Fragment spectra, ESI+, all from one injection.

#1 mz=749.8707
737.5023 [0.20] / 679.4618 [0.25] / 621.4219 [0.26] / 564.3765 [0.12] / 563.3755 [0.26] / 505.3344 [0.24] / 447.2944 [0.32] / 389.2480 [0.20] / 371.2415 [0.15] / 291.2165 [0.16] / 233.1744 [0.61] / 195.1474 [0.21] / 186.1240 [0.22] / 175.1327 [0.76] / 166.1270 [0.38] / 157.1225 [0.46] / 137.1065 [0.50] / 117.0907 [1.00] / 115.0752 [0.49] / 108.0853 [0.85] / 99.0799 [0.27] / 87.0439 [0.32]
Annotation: Small ions: 157.1225 C9H17O2+, 137.1065 C8H13N2+, 115.0752 C6H11O2+, 87.0439 C4H7O2+. Observed at 10.2 min.

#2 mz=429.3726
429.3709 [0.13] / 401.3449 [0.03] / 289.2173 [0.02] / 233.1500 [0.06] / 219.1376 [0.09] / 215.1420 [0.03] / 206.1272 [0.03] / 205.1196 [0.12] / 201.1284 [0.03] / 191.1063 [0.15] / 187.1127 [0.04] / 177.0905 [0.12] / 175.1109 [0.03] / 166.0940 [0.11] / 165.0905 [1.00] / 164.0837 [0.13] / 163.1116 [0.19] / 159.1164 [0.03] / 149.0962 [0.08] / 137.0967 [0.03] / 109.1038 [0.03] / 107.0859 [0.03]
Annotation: Ion C29H49O2+, likely [M+H]+ of C29H48O2; structure open. Class: Prenol lipids. Estimated probability 0.74. Observed at 10.2 min.
Chance of each structure for C29H48O2 [M+H]+: 0.30 C=C(C)CCCC(C)CCCC(C)CCCC1(C)CCc2c(C)c(O)c(C)c(C)c2O1 | 0.03 C=C(C)C(CCC(C)CCCC(C)C)CCC1(C)CCc2c(C)c(O)c(C)c(C)c2O1 | 0.67 something else
Fragment ions: 149.0962 = C10H13O+ | 163.1116 = C11H15O+ | 164.0837 = C10H12O2+• | 165.0905 = C10H13O2+ | 177.0905 = C11H13O2+ | 191.1063 = C12H15O2+ | 219.1376 = C14H19O2+ | 429.3709 = C29H49O2+ precursor

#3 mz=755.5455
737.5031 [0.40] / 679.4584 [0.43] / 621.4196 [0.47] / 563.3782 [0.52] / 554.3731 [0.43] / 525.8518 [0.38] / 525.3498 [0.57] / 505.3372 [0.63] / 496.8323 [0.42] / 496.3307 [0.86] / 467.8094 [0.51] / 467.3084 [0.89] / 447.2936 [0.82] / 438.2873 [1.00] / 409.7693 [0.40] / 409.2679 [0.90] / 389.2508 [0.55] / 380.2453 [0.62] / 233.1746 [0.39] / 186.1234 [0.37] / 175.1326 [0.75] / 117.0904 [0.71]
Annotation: No confident match or formula. Observed at 10.2 min.

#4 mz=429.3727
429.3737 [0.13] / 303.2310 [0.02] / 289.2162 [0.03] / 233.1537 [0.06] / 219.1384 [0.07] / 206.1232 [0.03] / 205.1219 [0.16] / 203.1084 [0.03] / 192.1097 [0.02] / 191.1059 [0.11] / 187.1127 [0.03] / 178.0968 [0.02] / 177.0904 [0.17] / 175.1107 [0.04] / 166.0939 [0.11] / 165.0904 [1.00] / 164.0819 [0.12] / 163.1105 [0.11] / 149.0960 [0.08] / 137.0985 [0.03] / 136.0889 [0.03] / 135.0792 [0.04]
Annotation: Ion C29H49O2+, likely [M+H]+ of C29H48O2; structure open. Class: Prenol lipids. Estimated probability 0.74. Observed at 10.3 min.
Chance of each structure for C29H48O2 [M+H]+: 0.30 C=C(C)CCCC(C)CCCC(C)CCCC1(C)CCc2c(C)c(O)c(C)c(C)c2O1 | 0.03 C=C(C)C(CCC(C)CCCC(C)C)CCC1(C)CCc2c(C)c(O)c(C)c(C)c2O1 | 0.67 something else
Fragment ions: 149.0960 = C10H13O+ | 165.0904 = C10H13O2+ | 175.1107 = C12H15O+ | 177.0904 = C11H13O2+ | 191.1059 = C12H15O2+ | 205.1219 = C13H17O2+ | 219.1384 = C14H19O2+ | 233.1537 = C15H21O2+ | 429.3737 = C29H49O2+ precursor

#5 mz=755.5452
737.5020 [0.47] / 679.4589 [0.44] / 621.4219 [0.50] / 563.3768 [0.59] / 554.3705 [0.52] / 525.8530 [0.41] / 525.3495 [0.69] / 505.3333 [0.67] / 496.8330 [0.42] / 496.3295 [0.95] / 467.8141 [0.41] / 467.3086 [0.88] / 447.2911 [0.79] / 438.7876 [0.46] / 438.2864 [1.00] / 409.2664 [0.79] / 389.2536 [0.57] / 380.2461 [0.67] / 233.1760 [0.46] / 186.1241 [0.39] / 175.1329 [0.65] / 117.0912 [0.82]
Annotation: Small ions: 117.0912 C6H13O2+. Observed at 10.3 min.

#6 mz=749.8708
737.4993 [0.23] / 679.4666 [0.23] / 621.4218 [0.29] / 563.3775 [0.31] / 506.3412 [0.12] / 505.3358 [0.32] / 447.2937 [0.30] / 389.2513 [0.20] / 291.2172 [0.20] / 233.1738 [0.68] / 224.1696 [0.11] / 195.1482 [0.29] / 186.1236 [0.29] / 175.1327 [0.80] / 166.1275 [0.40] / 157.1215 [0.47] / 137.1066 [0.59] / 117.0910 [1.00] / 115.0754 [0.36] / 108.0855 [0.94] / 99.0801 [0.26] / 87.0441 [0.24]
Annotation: Small ions: 137.1066 C8H13N2+, 117.0910 C6H13O2+, 115.0754 C6H11O2+, 87.0441 C4H7O2+. Observed at 10.3 min.

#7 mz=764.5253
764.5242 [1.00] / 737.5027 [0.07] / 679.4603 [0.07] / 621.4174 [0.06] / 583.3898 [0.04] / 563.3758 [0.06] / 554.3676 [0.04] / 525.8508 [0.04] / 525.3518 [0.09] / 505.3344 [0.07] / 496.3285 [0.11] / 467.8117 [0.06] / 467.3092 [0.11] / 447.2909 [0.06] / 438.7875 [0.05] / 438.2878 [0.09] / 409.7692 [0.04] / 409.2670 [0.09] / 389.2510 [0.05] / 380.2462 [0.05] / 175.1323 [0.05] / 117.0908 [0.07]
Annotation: Small ions: 117.0908 C6H13O2+. Observed at 10.3 min.

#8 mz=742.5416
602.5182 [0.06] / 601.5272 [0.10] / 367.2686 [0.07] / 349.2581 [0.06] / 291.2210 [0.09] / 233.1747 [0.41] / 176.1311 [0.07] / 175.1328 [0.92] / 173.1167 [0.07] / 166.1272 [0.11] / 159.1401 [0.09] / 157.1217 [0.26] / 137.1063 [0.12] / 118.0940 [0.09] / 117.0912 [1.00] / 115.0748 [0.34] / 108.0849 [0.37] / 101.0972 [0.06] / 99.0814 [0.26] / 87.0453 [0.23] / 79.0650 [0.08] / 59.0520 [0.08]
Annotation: Ion formula probably C41H77NO8P+. Class: Glycerophospholipids. This scan alone may not settle the call. Estimated probability 0.79. Observed at 10.3 min.
Fragment ions: 115.0748 = C6H11O2+ | 117.0912 = C6H13O2+ | 157.1217 = C9H17O2+ | 173.1167 = C9H17O3+ | 175.1328 = C9H19O3+ | 233.1747 = C12H25O4+

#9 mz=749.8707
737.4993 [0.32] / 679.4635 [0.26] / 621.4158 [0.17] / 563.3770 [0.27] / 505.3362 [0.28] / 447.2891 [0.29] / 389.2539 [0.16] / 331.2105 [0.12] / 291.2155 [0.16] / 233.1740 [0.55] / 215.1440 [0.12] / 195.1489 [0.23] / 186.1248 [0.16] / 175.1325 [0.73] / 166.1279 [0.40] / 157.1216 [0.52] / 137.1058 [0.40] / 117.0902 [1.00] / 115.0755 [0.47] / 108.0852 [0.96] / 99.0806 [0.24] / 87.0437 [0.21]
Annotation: Small ions: 115.0755 C6H11O2+, 99.0806 C6H11O+, 87.0437 C4H7O2+. Observed at 10.5 min.

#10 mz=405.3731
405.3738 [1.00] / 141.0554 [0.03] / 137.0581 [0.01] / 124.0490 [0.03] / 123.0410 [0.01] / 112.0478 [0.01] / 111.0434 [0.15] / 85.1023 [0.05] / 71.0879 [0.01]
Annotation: [M+H]+ of C27H48O2; a weak lead is 5-henicosylbenzene-1,3-diol, CCCCCCCCCCCCCCCCCCCCCc1cc(O)cc(O)c1 or something close to it. Class: Phenols. This scan alone may not settle the call. Estimated probability 0.52. Observed at 10.6 min.
Chance of each structure for C27H48O2 [M+H]+: 0.52 5-henicosylbenzene-1,3-diol, CCCCCCCCCCCCCCCCCCCCCc1cc(O)cc(O)c1 | 0.11 4-henicosylbenzene-1,3-diol, CCCCCCCCCCCCCCCCCCCCCc1ccc(O)cc1O | 0.37 something else
Fragment ions: 111.0434 = C6H7O2+ | 405.3738 = C27H49O2+ precursor

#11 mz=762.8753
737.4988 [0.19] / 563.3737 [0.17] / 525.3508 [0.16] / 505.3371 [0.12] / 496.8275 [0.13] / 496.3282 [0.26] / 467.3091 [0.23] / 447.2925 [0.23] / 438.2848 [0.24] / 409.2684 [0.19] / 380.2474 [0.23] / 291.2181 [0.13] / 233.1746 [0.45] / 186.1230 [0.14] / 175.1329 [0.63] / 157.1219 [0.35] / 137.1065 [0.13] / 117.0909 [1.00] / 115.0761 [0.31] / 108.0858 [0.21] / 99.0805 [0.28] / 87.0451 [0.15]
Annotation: Small ions: 137.1065 C8H13N2+, 117.0909 C6H13O2+, 99.0805 C6H11O+. Observed at 10.6 min.

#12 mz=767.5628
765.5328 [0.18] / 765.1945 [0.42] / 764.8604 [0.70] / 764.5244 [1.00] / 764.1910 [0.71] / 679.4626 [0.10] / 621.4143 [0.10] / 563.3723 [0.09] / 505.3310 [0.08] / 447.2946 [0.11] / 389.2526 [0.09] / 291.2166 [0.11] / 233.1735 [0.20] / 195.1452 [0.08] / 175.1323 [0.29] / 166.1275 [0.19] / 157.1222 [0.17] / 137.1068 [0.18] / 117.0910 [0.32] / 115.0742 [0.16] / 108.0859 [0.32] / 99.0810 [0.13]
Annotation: Small ions: 157.1222 C9H17O2+, 137.1068 C8H13N2+, 117.0910 C6H13O2+, 99.0810 C6H11O+. Observed at 10.6 min.

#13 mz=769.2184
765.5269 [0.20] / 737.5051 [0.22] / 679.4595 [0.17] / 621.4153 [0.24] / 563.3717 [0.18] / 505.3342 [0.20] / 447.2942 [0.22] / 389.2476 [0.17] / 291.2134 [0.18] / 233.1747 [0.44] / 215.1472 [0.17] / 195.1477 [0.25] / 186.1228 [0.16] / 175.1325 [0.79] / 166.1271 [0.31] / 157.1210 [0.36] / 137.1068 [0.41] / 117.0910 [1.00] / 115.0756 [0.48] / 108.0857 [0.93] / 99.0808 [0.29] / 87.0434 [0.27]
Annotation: Small ions: 137.1068 C8H13N2+, 117.0910 C6H13O2+, 115.0756 C6H11O2+, 99.0808 C6H11O+, 87.0434 C4H7O2+. Observed at 10.6 min.

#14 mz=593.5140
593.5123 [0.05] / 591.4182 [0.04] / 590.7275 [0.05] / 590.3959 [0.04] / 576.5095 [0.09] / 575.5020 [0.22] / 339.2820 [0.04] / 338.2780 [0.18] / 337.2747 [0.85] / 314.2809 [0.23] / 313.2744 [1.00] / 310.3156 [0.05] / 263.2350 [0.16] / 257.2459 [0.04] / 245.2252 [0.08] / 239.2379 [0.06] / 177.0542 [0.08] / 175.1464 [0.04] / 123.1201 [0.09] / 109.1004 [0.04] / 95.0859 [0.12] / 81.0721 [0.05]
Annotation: Ion formula probably C37H69O5+. Observed at 10.6 min.
Fragment ions: 95.0859 = C7H11+ | 177.0542 = C10H9O3+ | 245.2252 = C18H29+ | 313.2744 = C19H37O3+ | 337.2747 = C21H37O3+ | 575.5020 = C37H67O4+ (H2O lost) | 593.5123 = C37H69O5+ precursor

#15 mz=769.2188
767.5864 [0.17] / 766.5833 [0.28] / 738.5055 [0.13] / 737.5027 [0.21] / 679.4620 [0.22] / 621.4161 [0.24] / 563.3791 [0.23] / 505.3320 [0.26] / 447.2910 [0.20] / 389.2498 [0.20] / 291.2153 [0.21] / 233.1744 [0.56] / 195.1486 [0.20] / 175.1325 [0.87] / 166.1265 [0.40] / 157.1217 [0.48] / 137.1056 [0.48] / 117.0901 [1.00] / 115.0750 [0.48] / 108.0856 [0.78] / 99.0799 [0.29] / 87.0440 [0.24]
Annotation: Small ions: 87.0440 C4H7O2+. Observed at 10.7 min.

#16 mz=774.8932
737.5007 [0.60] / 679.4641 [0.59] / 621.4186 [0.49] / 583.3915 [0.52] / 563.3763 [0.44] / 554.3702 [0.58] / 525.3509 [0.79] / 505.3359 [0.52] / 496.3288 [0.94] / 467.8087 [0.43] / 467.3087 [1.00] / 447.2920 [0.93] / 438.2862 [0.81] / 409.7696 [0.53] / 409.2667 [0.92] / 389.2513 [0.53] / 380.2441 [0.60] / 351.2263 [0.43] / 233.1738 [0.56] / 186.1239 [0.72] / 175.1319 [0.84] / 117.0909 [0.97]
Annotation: Small ions: 117.0909 C6H13O2+. Observed at 10.7 min.

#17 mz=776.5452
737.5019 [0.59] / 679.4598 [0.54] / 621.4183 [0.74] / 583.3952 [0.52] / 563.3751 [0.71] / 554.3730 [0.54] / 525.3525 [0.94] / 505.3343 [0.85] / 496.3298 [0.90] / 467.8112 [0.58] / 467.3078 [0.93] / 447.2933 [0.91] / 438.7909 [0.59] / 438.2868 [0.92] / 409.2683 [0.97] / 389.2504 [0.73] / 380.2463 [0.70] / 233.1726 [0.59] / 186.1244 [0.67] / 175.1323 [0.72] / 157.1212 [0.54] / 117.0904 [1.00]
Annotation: Not annotated. Observed at 10.7 min.

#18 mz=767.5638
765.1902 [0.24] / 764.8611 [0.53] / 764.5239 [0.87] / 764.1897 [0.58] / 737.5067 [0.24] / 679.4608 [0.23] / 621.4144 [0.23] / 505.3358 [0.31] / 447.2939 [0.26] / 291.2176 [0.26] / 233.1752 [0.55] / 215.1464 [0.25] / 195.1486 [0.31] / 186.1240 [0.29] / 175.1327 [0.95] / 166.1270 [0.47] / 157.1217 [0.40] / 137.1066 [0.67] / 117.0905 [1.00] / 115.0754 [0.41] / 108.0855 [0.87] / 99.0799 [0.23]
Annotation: Small ions: 137.1066 C8H13N2+, 115.0754 C6H11O2+. Observed at 10.7 min.

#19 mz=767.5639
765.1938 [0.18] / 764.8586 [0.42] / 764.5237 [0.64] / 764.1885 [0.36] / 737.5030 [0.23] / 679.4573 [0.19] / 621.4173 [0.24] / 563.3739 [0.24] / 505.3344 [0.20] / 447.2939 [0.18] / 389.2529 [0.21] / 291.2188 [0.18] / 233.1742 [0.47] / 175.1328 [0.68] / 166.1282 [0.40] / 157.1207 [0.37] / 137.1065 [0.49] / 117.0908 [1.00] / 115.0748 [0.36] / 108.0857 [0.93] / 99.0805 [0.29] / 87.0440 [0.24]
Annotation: Small ions: 137.1065 C8H13N2+, 117.0908 C6H13O2+, 99.0805 C6H11O+, 87.0440 C4H7O2+. Observed at 10.7 min.

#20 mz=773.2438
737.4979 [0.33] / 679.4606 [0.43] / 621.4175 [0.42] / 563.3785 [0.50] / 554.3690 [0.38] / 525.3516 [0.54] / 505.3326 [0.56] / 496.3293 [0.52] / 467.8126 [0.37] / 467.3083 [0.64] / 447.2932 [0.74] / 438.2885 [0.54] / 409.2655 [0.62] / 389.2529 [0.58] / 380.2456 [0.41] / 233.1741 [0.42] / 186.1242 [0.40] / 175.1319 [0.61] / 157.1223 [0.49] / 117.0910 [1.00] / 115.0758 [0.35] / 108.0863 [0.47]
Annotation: Small ions: 157.1223 C9H17O2+, 117.0910 C6H13O2+, 115.0758 C6H11O2+. Observed at 10.8 min.

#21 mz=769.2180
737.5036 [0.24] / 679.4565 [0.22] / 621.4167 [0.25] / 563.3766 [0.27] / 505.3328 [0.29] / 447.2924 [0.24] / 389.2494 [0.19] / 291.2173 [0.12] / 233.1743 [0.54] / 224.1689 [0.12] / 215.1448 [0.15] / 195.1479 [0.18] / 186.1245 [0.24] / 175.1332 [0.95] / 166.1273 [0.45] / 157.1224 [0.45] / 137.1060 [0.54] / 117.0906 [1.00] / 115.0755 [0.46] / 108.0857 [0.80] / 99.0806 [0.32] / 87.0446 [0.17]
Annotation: Small ions: 157.1224 C9H17O2+, 115.0755 C6H11O2+, 99.0806 C6H11O+, 87.0446 C4H7O2+. Observed at 10.8 min.

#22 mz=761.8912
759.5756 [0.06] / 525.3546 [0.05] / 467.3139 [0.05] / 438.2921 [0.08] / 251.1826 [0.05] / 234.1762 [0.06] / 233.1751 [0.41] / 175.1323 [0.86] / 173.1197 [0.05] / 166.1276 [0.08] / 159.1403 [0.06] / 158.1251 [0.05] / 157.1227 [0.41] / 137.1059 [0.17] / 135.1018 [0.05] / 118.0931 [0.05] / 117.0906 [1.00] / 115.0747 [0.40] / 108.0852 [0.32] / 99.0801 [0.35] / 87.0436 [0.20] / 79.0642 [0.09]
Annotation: Small ions: 157.1227 C9H17O2+, 87.0436 C4H7O2+. Observed at 10.8 min.

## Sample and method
Source given for the study: food metagenome
Mass spectrometer: maXis
Sample metadata: material: food and beverage; method: C18 RP-UHPLC, Bruker maXis Impact Q-TOF, positive mode LC-MS/MS; extract: ethanol
Study: Global Foodomics dataset 3500
